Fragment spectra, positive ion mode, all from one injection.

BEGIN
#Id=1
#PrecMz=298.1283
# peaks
(91.0534 17.20) = C7H7+
(119.0492 19.49) = C8H7O+
(121.0643 71.97) = C8H9O+
(123.0531 15.01)
(127.0379 7.90) = C6H7O3+
(137.0594 100.00) = C8H9O2+
(138.0623 10.42)
(144.0655 7.96) = C6H10NO3+
(162.0776 9.78)
(164.0705 19.98) = C9H10NO2+
(190.0883 12.23)
(280.1175 51.81) = C14H18NO5+ (H2O lost)
(282.1326 26.49)
(298.1276 43.58) = C14H20NO6+ precursor
END
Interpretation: Tentative composition C14H20NO6+. RT 0.5 min.

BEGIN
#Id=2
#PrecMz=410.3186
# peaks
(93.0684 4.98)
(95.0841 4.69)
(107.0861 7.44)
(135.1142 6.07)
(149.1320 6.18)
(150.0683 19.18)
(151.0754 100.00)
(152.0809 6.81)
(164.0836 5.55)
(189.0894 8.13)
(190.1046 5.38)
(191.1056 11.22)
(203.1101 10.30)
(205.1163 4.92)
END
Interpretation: By mass alone: 151.0754 C9H11O2+, 149.1320 C11H17+. Ranked ion formulas (unconfirmed): C24H45NO2P+, score 0.15. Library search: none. RT 9.6 min.

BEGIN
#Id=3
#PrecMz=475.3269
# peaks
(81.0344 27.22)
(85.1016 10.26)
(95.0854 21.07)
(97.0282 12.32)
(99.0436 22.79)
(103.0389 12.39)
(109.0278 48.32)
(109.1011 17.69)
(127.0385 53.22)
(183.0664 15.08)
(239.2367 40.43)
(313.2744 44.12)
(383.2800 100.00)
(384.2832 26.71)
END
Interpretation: Precursor loses C6H10O5 to 313.2744. By mass alone: 127.0385 C6H7O3+, 109.1011 C8H13+, 109.0278 C6H5O2+, 103.0389 C4H7O3+, 99.0436 C5H7O2+, 97.0282 C5H5O2+, 95.0854 C7H11+. No confident formula. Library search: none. RT 7.2 min.

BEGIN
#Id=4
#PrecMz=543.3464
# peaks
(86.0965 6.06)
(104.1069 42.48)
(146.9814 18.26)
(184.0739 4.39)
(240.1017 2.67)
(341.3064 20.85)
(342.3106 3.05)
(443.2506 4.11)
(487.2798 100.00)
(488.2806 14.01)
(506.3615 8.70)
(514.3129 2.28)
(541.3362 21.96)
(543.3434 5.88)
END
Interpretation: By mass alone: 104.1069 C5H14NO+, 86.0965 C5H12N+. Possible markers: 104.1069 (choline). No confident formula. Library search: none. RT 7.4 min.

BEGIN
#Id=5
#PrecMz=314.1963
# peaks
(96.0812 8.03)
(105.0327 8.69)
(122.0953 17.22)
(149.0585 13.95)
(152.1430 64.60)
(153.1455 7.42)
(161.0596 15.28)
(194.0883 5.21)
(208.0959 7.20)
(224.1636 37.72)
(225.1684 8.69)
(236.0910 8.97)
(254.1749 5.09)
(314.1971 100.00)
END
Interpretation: Precursor loses C6H10O5 to 152.1430. By mass alone: 152.1430 C10H18N+. No confident formula. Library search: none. RT 3.4 min.

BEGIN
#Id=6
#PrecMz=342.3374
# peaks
(283.2093 3.16)
(283.2630 100.00) = C18H35O2+ (C3H9N lost)
(284.2683 22.30)
(342.3396 6.36) = C21H44NO2+ precursor
END
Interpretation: Tentative composition C21H44NO2+. Likely class: Organonitrogen compounds. RT 7.5 min.

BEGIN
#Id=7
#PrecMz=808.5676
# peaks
(146.9820 10.89)
(184.0733 100.00) = C5H15NO4P+
(185.0761 6.84)
(625.5137 4.21)
(626.5192 2.24)
(627.5353 2.42)
(749.5198 2.91)
(751.5240 2.11)
(790.5546 4.32)
(808.5728 19.13) = C42H83NO11P+ precursor
END
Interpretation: Tentatively CCCCCCCCCCCCCCCC(=O)OCC(COP(=O)([O-])OCC[N+](C)(C)C)OC(=O)CCCCCCCC1OOC(CCCCCCCC)O1 or a related isomer (C42H82NO11P, [M+H]+). Likely class: Glycerophospholipids. RT 7.7 min.

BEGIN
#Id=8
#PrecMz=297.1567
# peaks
(108.0439 8.48) = C6H6NO+
(117.0581 7.57)
(132.0807 100.00) = C9H10N+
(133.0853 9.94)
(145.0753 5.91) = C9H9N2+
(159.0922 17.10) = C10H11N2+
(160.0769 13.10)
(188.0722 5.66)
(192.1018 57.96) = C11H14NO2+
(193.1060 12.15)
(219.1142 16.67)
(234.1243 8.07) = C12H16N3O2+ (CH5NO2 lost)
(279.1444 8.61) = C13H19N4O3+ (H2O lost)
(297.1584 6.37) = C13H21N4O4+ precursor
END
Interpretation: Tentative composition C13H21N4O4+. RT 2.6 min.
Candidates for C13H20N4O4 [M+H]+, with the chance of each: 0.15 COC(=O)C(CCCNC(=N)N)n1c(C=O)ccc1CO (in silico); 0.85 something else

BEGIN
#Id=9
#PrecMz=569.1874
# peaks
(97.0273 2.84)
(107.0490 95.85) = C7H7O+
(108.0533 4.14)
(115.0394 6.81) = C5H7O3+
(127.0398 3.08)
(133.0475 6.48)
(145.0481 4.70)
(149.0611 6.00)
(169.0491 48.80) = C8H9O4+
(170.0542 4.55)
(275.0917 100.00) = C15H15O5+
(276.0934 15.08)
(317.1038 4.34)
(341.1023 5.36) = C19H17O6+
END
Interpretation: Ion C26H33O14+, likely [M+H]+ of C26H32O14; structure open. Likely class: Flavonoids. RT 3.9 min.
Candidates for C26H32O14 [M+H]+, with the chance of each: 0.30 O=C(CCc1ccc(O)cc1)c1c(O)cc(O)cc1OC1OC(COC2OCC(O)C(O)C2O)C(O)C(O)C1O; 0.04 Phloretin xylosyl-galactoside, O=C(CCc1ccc(O)cc1)c1c(O)cc(O)cc1OC1OC(CO)C(O)C(O)C1OC1OC(CO)C(O)C1O; 0.66 something else

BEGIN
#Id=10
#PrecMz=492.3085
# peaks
(86.0964 8.07) = C5H12N+
(104.1059 24.08) = C5H14NO+
(124.9988 7.92) = C2H6O4P+
(146.9818 30.15)
(164.9916 4.45)
(184.0741 100.00) = C5H15NO4P+
(185.0769 6.24)
(258.1107 3.75)
(285.2421 20.97) = C17H33O3+
(309.2372 2.72)
(431.2169 15.58)
(432.2221 3.21)
(490.2917 4.37)
(492.3096 15.70) = C24H47NO7P+ precursor
END
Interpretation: Ion C24H47NO7P+, likely [M+H]+ of C24H46NO7P; structure open. Likely class: Glycerophospholipids. This scan alone may not settle the call. RT 6.0 min.

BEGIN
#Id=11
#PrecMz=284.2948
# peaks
(81.0698 2.77) = C6H9+
(88.0735 4.95)
(102.0911 12.61) = C5H12NO+
(116.1080 4.92)
(121.1021 3.15)
(144.1383 4.84) = C8H18NO+
(158.1545 3.02) = C9H20NO+
(284.2956 100.00) = C18H38NO+ precursor
END
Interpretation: Ion C18H38NO+, likely [M+H]+ of C18H37NO; structure open. Likely class: Fatty Acyls. RT 8.7 min.

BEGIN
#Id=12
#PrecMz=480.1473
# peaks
(147.0438 4.59) = C9H7O2+
(347.0968 21.02) = C14H19O10+
(374.1043 11.29) = C13H21NNaO10+
(480.1472 100.00) = C20H27NNaO11+ precursor
END
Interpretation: Likely amygdalin, N#CC(OC1OC(COC2OC(CO)C(O)C(O)C2O)C(O)C(O)C1O)c1ccccc1 or a close isomer (C20H27NO11, [M+Na]+). Likely class: Organooxygen compounds. This scan alone may not settle the call. RT 3.2 min.
Candidates for C20H27NO11 [M+Na]+, with the chance of each: 0.11 amygdalin, N#CC(OC1OC(COC2OC(CO)C(O)C(O)C2O)C(O)C(O)C1O)c1ccccc1; 0.89 something else

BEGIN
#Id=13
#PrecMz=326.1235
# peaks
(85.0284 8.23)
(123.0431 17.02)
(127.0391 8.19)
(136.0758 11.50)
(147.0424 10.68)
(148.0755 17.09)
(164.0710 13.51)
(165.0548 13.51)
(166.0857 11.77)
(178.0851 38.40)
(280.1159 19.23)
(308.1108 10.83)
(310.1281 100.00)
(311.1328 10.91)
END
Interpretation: Ion formula C15H20NO7+; adduct and structure open. RT 0.6 min.

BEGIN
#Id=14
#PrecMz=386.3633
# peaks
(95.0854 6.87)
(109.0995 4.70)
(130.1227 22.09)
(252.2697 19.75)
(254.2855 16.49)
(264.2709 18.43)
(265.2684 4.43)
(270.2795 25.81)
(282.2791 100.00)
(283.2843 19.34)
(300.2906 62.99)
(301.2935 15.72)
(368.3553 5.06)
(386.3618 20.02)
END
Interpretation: By mass alone: 130.1227 C7H16NO+, 95.0854 C7H11+. No confident formula. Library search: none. RT 7.3 min.

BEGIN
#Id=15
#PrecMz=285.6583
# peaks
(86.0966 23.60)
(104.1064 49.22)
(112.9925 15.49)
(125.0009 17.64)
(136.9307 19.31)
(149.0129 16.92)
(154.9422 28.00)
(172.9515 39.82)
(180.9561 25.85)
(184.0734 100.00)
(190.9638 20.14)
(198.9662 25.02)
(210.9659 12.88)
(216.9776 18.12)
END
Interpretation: No confident formula. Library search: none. RT 6.8 min.

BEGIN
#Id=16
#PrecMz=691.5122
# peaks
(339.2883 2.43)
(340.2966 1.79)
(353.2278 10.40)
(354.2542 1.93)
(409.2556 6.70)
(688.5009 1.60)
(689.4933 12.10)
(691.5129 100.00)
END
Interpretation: Tentative composition C39H72NaO8+. RT 9.2 min.

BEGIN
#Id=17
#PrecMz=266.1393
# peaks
(117.0323 2.79)
(122.0692 2.74)
(135.0430 13.24) = C8H7O2+
(136.0459 2.92)
(145.0086 2.18)
(145.0288 11.24) = C9H5O2+
(163.0392 100.00) = C9H7O3+
(164.0426 7.53)
(207.0654 98.05) = C11H11O4+ (C3H9N lost)
(208.0694 11.62)
END
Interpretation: Likely Caffeoylcholine, C[N+](C)(C)CCOC(=O)C=Cc1ccc(O)c(O)c1 or a close isomer (C14H20NO4, [M]+). Likely class: Cinnamic acids and derivatives. RT 2.6 min.
Candidates for C14H20NO4 [M]+, with the chance of each: 0.35 Caffeoylcholine, C[N+](C)(C)CCOC(=O)C=Cc1ccc(O)c(O)c1; 0.65 something else

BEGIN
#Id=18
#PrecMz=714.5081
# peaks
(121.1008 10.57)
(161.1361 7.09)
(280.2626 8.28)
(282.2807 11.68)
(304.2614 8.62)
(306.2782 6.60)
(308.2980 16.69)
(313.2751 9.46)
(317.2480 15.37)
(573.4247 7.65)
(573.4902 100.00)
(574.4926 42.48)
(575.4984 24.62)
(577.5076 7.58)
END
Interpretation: Ion formula C39H73NO8P+; adduct and structure open. RT 9.2 min.

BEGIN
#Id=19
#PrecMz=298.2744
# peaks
(79.0536 9.84) = C6H7+
(81.0699 9.75) = C6H9+
(82.0653 15.89) = C5H8N+
(91.0554 7.61)
(93.0693 12.56) = C7H9+
(95.0852 20.70) = C7H11+
(107.0854 10.09) = C8H11+
(119.0842 8.48)
(133.1019 8.19) = C10H13+
(250.2546 33.96)
(251.2576 11.43)
(262.2541 15.82)
(280.2639 100.00) = C18H34NO+ (H2O lost)
(281.2677 16.43)
END
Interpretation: Ion C18H36NO2+, likely [M+H]+ of C18H35NO2; structure open. RT 6.1 min.

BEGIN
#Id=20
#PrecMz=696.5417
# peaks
(250.2526 8.40) = C17H32N+
(262.2522 100.00) = C18H32N+
(263.2570 16.98)
(264.2640 4.48)
(272.2614 4.74)
(280.2648 8.07)
(504.4738 5.45)
(516.4810 22.69)
(517.4857 7.99)
(518.4904 10.11)
(534.4869 5.28) = C34H64NO3+
(693.5283 12.04)
(694.5364 4.56)
(696.5398 8.04)
END
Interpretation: Tentatively the lipid HexCer 34:2;O3 (C40H75NO9, [M+H-H2O]+). This ion alone may not settle the call. RT 9.6 min.

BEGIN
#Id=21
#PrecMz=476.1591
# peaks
(105.0700 7.32) = C8H9+
(115.0547 3.48)
(133.0649 26.68) = C9H9O+
(134.0665 2.36)
(143.0561 2.02)
(146.0257 5.77)
(161.0600 100.00) = C10H9O2+
(162.0623 14.38)
(188.0359 2.60)
(193.0854 29.96) = C11H13O3+
(194.0899 3.13)
(248.0596 4.90)
(266.0687 4.12) = C9H16NO6S+
END
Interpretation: Tentative composition C20H30NO10S+. RT 3.3 min.

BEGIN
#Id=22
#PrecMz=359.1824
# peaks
(134.0965 100.00) = C9H12N+
(148.0758 5.63) = C9H10NO+
(150.0924 9.85)
(161.1053 6.27)
(162.0925 20.79)
(214.1088 5.95)
(216.1218 11.65) = C10H18NO4+
(259.1467 7.29)
(305.1502 20.53) = C16H21N2O4+ (3 H2O lost)
(323.1592 35.84) = C16H23N2O5+ (2 H2O lost)
(324.1556 5.05)
(341.1733 6.08)
END
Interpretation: Ion C16H27N2O7+, likely [M+H]+ of C16H26N2O7; structure open. RT 1.1 min.
Candidates for C16H26N2O7 [M+H]+, with the chance of each: 0.15 O=Cc1ccc(CO)n1CCCCNCC(=O)C(O)C(O)C(O)CO (in silico); 0.85 something else

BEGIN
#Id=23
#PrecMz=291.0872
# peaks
(119.0491 4.60) = C8H7O+
(123.0434 55.57) = C7H7O2+
(139.0395 100.00) = C7H7O3+
(140.0425 6.23)
(143.0499 3.78)
(147.0443 23.25) = C9H7O2+
(151.0422 5.29)
(159.0436 3.24)
(161.0599 19.92) = C10H9O2+
(165.0529 10.96)
(177.0556 4.29)
(179.0706 7.55) = C10H11O3+
(189.0546 3.07)
(207.0663 14.44)
END
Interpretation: Likely epicatechin, Oc1cc(O)c2c(c1)OC(c1ccc(O)c(O)c1)C(O)C2 (C15H14O6, [M+H]+). Likely class: Flavonoids. RT 3.3 min.
Candidates for C15H14O6 [M+H]+, with the chance of each: 0.72 epicatechin, Oc1cc(O)c2c(c1)OC(c1ccc(O)c(O)c1)C(O)C2; 0.28 something else

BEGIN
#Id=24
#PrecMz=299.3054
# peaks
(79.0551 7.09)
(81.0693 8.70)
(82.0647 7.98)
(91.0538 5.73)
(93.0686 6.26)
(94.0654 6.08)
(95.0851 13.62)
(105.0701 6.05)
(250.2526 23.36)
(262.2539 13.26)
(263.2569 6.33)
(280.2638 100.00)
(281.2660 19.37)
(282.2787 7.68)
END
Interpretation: By mass alone: 95.0851 C7H11+, 94.0654 C6H8N+, 91.0538 C7H7+, 82.0647 C5H8N+, 81.0693 C6H9+. Ranked ion formulas (unconfirmed): C18H39N2O+, score 0.37. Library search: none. RT 6.0 min.

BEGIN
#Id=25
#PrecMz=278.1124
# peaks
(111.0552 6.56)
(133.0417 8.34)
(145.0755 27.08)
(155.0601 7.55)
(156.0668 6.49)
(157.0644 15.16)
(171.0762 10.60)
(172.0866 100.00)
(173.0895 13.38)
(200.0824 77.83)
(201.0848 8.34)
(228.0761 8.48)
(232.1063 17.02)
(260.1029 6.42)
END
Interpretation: Precursor loses CH2O2 to 232.1063. By mass alone: 172.0866 C10H10N3+, 171.0762 C7H11N2O3+, 145.0755 C9H9N2+, 111.0552 C5H7N2O+. No confident formula. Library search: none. RT 1.2 min.

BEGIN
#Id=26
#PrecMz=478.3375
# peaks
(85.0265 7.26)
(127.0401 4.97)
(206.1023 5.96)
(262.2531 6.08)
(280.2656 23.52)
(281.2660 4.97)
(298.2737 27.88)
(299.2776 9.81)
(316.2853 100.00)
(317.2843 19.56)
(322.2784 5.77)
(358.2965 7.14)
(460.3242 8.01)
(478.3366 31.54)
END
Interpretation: Ion C24H48NO8+, likely [M+H]+ of C24H47NO8; structure open. RT 5.6 min.

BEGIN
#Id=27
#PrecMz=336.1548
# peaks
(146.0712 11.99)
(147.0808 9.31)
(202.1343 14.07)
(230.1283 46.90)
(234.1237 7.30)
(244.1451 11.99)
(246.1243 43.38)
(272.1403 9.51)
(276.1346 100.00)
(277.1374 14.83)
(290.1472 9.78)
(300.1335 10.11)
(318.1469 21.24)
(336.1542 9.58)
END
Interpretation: Precursor loses 2 H2O to 300.1335. By mass alone: 146.0712 C8H8N3+. Ranked ion formulas (unconfirmed): C16H22N3O5+, score 0.31. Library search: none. RT 3.2 min.

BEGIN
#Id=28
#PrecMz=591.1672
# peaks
(297.0735 4.80) = C15H14NaO5+
(317.0847 26.03) = C11H18NaO9+
(318.0937 3.73) = C13H18O9+•
(591.1685 100.00) = C26H32NaO14+ precursor
END
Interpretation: Tentatively O=C(CCc1ccc(O)cc1)c1c(O)cc(O)cc1OC1OC(CO)C(O)C(O)C1OC1OCC(O)C(O)C1O or a related isomer (C26H32O14, [M+Na]+). Likely class: Flavonoids. This ion alone may not settle the call. RT 3.9 min.

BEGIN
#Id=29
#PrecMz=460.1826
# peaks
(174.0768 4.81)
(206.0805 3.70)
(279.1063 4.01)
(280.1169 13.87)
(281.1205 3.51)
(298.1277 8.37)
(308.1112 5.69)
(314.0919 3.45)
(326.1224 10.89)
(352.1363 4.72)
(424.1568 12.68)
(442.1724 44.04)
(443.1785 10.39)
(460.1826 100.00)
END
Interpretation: By mass alone: 174.0768 C8H8N5+. Ranked ion formulas (unconfirmed): C21H26N5O7+, score 0.25. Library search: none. RT 0.6 min.

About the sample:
Source given for the study: food metagenome
Acquired on: maXis
Preparation in this study: Foods extracted in ethanol; C18 reversed-phase UHPLC on a Bruker maXis Impact, positive polarity LC-MS/MS.
Material: food
Extract: ethanol
Dose: 10x dilution
Method: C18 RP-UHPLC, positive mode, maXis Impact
Study: FOOD Project - Plate 1
MassIVE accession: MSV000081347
